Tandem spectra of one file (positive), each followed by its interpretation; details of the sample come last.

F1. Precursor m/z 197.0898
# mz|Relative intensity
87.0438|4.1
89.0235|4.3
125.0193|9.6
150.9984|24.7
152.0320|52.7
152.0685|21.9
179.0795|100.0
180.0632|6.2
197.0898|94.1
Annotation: Tentatively Theanine, CCNC(=O)CCC(N)C(=O)O or a related isomer (C7H14N2O3, [M+Na]+). Likely class: Carboxylic acids and derivatives. Estimated probability 0.51. Retention 1.6 min.
Peak assignments: 197.0898 = C7H14N2NaO3+ (precursor); 180.0632 = C7H11NNaO3+ (loss of NH3); 179.0795 = C7H12N2NaO2+ (loss of H2O); 152.0685 = C6H11NNaO2+ (loss of CH3NO); 152.0320 = C5H7NNaO3+ (loss of C2H7N); 89.0235 = C3H5O3+; 87.0438 = C4H7O2+
Ranked candidates for C7H14N2O3 [M+Na]+: Theanine, CCNC(=O)CCC(N)C(=O)O: 50%; N-Alpha-Acetyl-Ornithine, CC(=O)NC(CCCN)C(=O)O: 4%; something else: 46%

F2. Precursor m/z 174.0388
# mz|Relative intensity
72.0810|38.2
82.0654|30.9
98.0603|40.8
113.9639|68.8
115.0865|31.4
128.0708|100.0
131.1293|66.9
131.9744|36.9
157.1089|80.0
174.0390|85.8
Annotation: Ion formula C5H5N5NaO+; adduct and structure open. Another ion of the same compound would help confirm this. Much of the strong signal is not assigned to this ion. Retention 1.6 min.

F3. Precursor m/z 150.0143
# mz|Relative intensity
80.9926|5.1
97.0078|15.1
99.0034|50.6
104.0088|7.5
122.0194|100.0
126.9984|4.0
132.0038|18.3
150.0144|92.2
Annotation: Mass differences fit H2O to 132.0038, CO to 122.0194. Retention 1.9 min.

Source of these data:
Sample origin: Camellia sinensis
Mass spectrometer: Thermo Q-Exactive Focus
Material: dark tea leaves
Factory: Shaanxi Gudu Fuzhuan Brick Tea Co. Ltd
Treatment: Fuzhuan brick tea
Time: 2 years storage
Dataset: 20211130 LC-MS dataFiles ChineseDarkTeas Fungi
Tags: Chinese dark teas, fungi
MassIVE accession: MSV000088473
